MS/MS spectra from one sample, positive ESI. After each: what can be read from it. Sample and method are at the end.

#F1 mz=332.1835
strong (>30%): 85.028 [C4H5O2+]
medium (5-30%): 60.081 [C3H10N+] 69.070 [C5H9+] 86.032 145.050 [C6H9O4+] 273.109 [C14H18NaO4+ loss of C3H9N]
Call: Tentative composition C17H27NNaO4+. This ion alone may not settle the call. Estimated probability 0.80. Retention 11.8 min.

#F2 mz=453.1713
strong (>30%): 277.140 [C14H22NaO4+] 453.173 [precursor]
medium (5-30%): 142.939 215.140 [C13H20NaO+] 217.032 [C6H10NaO7+] 259.130 [C14H20NaO3+] 275.162 278.144 415.156 [C17H28NaO10+ loss of C3H2]
weak (<5%): 277.176 [C15H26NaO3+]
Call: Tentative composition C20H30NaO10+. This ion alone may not settle the call. Estimated probability 0.79. Retention 11.5 min.

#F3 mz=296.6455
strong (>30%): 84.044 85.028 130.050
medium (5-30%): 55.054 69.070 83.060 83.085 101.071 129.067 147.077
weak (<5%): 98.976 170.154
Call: Low-mass fragments fit 83.085 C6H11+, 69.070 C5H9+, 55.054 C4H7+. Retention 11.7 min.

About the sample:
Sample origin: Homo sapiens
MS platform: impact II
Preparation in this study: Standard mixture and urine analysed by reversed-phase LC, positive electrospray ionization, Bruker impact II QTOF, data-dependent acquisition; high and low sample amounts, triplicate injections.
Study design: Comparison of full-scan, data-dependent and data-independent acquisition modes in untargeted LC-MS metabolomics. A standard mixture of 134 endogenous metabolites and a human urine sample were analysed at high and low amounts. These runs are reversed-phase positive mode DDA.
Material: urine
Dose: High concentration
Method: reversed-phase, positive mode
Project: MetaboLights MTBLS1572 - GNPS Comparison of Full-Scan, Data-Dependent, and Data-Independent Acquisition Modes in Liquid Chromatography-Mass Spectrometry Based Untargeted Metabolomics.
